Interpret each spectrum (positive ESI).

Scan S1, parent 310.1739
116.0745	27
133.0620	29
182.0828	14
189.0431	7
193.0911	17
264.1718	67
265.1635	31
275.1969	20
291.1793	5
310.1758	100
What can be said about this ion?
Best ion formula, uncertain: C15H24N3O4+. The call may need more than this one scan. Confidence 0.72. Eluted at 4.4 min.
Fragment ions: m/z 310.1758 C15H24N3O4+ precursor; m/z 264.1718 C14H22N3O2+ (loss of CH2O2); m/z 133.0620 C4H9N2O3+ (loss of C11H15NO)

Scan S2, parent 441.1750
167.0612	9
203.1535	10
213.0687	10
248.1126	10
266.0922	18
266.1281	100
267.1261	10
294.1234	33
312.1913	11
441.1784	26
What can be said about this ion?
Tentative formulas, best first: C22H25N4O6+ (score 0.13, explains 84%). Eluted at 4.4 min.

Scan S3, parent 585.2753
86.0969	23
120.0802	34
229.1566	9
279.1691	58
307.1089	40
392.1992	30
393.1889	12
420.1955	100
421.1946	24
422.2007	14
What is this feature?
[M+H]+ of C30H40N4O6S; a weak lead is CSCCC(NC=O)C(=O)NC(CC(C)C)C(=O)NC(Cc1ccccc1)C(=O)NC(Cc1ccccc1)C(=O)O or something close to it. This scan alone may not settle the call. Confidence 0.65. Eluted at 4.4 min.
Fragment ions: m/z 120.0802 C8H10N+; m/z 86.0969 C5H12N+
Possible structures for C30H40N4O6S [M+H]+ (probability): 65% CSCCC(NC=O)C(=O)NC(CC(C)C)C(=O)NC(Cc1ccccc1)C(=O)NC(Cc1ccccc1)C(=O)O; 35% something else

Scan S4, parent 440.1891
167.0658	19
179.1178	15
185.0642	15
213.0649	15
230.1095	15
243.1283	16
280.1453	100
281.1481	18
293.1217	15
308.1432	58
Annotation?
Ion C22H26N5O5+, likely [M+H]+ of C22H25N5O5; structure open. This scan alone may not settle the call. Confidence 0.74. Eluted at 4.5 min.
Fragment ions: m/z 293.1217 C13H17N4O4+ (loss of C9H9NO); m/z 280.1453 C17H18N3O+ (loss of C5H8N2O4); m/z 213.0649 C12H9N2O2+; m/z 179.1178 C10H15N2O+; m/z 167.0658 C4H11N2O5+
Possible structures for C22H25N5O5 [M+H]+ (probability): 13% CC(C)CC(NC(=O)c1cc2c(cn1)[nH]c1ccccc12)C(=O)NC(CC(N)=O)C(=O)O (in silico); 87% something else

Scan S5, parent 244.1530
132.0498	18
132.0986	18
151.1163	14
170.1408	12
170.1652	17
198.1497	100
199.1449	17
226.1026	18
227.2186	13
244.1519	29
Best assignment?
Best ion formula, uncertain: C12H22NO4+. Eluted at 4.5 min.

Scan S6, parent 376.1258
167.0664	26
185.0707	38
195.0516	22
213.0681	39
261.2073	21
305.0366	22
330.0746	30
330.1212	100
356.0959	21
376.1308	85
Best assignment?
Precursor loses CH2O2 to 330.1212. Eluted at 4.5 min.

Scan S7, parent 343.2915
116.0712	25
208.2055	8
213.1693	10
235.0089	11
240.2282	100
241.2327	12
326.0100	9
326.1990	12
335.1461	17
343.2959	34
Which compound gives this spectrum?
Best ion formula, uncertain: C19H39N2O3+. This scan alone may not settle the call. Some main peaks are unassigned, so the spectrum may be mixed. Eluted at 4.6 min.

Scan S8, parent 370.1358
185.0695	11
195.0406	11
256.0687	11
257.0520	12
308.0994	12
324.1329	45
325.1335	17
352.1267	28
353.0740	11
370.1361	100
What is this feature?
Best ion formula, uncertain: C17H19F3N3O3+. Confidence 0.55. Eluted at 4.7 min.
Fragment ions: m/z 370.1361 C17H19F3N3O3+ precursor; m/z 352.1267 C17H17F3N3O2+ (loss of H2O); m/z 324.1329 C16H17F3N3O+ (loss of CH2O2); m/z 308.0994 C15H13F3N3O+ (loss of C2H6O2); m/z 195.0406 C11H6F3+ (loss of C6H13N3O3); m/z 185.0695 C11H9N2O+ (loss of C6H10F3NO2)

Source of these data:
Sample origin: Staphylococcus epidermidis
Instrument: maXis
Material: bacterial culture supernatant extract
Setting: healthy human skin isolate
Extract: methanol
Medium: Tryptic Soy Broth
Dataset: Staphylococcus healthy skin isolates
Repository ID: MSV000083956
